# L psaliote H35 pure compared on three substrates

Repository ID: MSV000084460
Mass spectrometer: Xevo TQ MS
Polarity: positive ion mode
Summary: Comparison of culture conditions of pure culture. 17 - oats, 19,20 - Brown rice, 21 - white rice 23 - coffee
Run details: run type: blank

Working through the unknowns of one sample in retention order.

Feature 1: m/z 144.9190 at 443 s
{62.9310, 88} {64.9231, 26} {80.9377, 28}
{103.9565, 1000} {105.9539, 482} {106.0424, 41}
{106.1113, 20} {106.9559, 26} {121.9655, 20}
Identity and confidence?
Likely inorganic or metal-containing ion. Estimated probability 0.80.

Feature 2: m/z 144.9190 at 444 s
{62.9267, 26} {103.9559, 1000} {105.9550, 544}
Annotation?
Likely inorganic or metal-containing ion. Estimated probability 0.80.

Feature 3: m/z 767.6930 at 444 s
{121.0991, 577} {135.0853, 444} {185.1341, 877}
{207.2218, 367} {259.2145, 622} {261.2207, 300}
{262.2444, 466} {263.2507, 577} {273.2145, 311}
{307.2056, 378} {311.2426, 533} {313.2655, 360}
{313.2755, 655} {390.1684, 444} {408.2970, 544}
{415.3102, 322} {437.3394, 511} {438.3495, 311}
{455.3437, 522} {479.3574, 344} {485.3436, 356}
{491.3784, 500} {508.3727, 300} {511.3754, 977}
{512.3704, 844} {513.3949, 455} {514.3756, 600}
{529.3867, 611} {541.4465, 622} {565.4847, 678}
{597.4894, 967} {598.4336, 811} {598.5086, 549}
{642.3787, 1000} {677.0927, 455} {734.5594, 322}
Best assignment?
Ion formula probably C51H91O4+.

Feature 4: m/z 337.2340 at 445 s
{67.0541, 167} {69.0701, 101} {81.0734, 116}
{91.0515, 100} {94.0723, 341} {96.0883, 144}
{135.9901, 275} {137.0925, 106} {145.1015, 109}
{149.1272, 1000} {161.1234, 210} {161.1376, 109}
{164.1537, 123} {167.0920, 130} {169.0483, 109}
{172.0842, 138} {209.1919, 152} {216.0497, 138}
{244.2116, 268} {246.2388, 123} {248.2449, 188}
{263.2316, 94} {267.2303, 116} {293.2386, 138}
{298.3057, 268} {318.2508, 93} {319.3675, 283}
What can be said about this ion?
No confident formula. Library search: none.

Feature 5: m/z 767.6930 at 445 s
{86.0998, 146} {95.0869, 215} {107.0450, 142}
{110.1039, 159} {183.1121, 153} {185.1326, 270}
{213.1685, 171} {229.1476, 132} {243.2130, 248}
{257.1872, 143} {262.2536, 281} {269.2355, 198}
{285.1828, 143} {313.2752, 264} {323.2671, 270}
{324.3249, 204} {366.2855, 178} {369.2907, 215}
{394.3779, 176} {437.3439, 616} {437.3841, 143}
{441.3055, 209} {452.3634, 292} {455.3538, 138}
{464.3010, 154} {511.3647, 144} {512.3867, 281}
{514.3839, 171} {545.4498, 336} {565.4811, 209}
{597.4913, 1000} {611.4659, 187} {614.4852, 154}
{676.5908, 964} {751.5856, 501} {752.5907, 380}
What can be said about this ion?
Ion formula probably C51H91O4+.

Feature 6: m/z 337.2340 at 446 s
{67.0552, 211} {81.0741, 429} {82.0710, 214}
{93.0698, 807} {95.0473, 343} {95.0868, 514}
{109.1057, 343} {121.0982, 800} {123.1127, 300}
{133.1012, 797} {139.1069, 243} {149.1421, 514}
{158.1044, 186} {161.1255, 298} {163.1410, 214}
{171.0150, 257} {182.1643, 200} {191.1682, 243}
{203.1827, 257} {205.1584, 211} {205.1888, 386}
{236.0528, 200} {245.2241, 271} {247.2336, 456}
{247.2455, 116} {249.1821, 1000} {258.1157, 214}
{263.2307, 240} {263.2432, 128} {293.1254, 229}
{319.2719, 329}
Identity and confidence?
No confident formula. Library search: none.

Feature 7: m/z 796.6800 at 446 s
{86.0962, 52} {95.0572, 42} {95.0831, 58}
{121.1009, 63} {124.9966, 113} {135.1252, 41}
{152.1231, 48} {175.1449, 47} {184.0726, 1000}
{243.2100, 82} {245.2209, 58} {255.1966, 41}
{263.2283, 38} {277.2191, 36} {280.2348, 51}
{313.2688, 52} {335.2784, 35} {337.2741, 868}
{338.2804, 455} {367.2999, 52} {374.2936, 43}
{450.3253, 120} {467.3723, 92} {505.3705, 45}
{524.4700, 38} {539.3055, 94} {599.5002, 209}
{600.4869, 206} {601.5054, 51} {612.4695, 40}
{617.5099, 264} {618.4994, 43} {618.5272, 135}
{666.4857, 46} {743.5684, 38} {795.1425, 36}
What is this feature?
No confident formula. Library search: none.

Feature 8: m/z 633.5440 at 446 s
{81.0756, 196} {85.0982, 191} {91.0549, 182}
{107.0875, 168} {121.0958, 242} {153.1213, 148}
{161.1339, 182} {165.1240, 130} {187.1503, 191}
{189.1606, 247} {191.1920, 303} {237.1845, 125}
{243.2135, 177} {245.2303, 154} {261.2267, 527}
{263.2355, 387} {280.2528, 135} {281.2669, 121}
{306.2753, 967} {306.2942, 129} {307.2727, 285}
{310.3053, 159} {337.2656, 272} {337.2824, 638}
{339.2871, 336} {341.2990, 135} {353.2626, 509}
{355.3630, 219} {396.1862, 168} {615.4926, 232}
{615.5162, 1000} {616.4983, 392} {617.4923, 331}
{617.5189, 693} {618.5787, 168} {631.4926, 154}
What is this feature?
No confident formula. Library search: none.

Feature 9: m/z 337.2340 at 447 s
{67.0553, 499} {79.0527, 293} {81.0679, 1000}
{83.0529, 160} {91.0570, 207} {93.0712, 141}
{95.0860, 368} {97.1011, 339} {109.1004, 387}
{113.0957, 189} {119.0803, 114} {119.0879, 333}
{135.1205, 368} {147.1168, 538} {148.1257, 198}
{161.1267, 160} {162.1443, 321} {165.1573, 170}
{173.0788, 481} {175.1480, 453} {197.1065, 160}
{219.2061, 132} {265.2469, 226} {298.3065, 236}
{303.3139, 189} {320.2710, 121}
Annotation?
No confident formula. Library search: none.

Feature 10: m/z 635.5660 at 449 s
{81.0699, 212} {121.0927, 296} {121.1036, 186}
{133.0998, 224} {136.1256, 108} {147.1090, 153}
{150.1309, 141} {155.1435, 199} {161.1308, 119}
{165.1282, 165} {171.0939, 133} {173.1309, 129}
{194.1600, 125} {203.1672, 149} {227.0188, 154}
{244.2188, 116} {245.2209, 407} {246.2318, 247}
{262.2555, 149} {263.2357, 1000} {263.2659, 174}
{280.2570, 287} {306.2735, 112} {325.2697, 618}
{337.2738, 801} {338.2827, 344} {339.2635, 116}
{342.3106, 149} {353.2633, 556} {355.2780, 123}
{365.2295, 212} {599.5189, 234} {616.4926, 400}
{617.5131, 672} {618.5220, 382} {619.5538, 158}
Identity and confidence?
Ion formula probably C40H75O5+. This scan alone may not settle the call.

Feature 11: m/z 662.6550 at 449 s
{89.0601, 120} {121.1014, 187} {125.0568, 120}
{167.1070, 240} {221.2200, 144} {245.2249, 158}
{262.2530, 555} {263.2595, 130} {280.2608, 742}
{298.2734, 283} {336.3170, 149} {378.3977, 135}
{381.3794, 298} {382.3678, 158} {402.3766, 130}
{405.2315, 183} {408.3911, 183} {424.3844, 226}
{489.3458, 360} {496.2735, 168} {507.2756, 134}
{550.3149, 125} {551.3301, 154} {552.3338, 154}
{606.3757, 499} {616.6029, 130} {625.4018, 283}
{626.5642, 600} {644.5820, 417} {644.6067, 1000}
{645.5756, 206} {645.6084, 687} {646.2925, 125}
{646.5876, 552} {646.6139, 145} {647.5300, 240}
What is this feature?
No confident formula. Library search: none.

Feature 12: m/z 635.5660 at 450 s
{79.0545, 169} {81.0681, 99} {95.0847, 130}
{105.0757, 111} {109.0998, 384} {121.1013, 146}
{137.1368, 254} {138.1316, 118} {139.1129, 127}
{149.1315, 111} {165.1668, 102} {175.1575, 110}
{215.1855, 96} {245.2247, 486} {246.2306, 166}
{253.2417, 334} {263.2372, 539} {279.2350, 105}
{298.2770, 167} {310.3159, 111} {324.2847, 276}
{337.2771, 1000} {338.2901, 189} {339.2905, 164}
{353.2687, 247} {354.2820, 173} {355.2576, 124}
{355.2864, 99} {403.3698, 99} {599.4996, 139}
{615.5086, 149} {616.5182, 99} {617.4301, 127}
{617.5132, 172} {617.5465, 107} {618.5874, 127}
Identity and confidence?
No confident formula. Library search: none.

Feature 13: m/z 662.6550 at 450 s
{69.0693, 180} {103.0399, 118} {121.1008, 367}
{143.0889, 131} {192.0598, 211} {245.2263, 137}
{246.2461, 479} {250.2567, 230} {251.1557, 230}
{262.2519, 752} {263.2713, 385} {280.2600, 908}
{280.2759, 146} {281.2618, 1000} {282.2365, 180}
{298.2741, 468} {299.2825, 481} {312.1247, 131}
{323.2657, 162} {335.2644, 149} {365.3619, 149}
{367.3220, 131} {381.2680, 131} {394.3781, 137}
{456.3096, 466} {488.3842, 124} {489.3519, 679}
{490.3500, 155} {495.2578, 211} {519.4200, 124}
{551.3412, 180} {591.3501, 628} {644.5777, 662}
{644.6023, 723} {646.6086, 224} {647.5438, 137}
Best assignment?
No confident formula. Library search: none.

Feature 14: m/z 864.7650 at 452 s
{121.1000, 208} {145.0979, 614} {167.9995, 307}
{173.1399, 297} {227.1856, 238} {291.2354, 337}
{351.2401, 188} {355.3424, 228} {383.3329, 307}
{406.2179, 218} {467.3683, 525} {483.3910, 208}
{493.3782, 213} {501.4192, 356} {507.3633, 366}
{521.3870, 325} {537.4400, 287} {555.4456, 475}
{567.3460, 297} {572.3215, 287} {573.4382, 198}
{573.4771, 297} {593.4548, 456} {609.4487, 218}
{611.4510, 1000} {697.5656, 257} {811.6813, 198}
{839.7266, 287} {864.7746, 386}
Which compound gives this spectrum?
No confident formula. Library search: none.

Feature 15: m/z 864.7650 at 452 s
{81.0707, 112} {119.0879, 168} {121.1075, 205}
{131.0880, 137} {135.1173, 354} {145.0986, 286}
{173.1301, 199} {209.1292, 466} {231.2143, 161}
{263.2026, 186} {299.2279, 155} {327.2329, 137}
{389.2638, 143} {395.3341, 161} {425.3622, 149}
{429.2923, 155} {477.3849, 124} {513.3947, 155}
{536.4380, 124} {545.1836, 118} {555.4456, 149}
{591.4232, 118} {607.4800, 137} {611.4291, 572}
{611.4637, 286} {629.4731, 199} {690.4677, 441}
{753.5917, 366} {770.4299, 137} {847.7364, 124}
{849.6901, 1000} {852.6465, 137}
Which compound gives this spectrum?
Mass differences fit NH3 to 847.7364. No confident formula. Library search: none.

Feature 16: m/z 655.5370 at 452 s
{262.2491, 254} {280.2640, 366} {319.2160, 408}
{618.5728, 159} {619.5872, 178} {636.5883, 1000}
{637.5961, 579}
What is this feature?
Likely inorganic or metal-containing ion. Estimated probability 0.80.
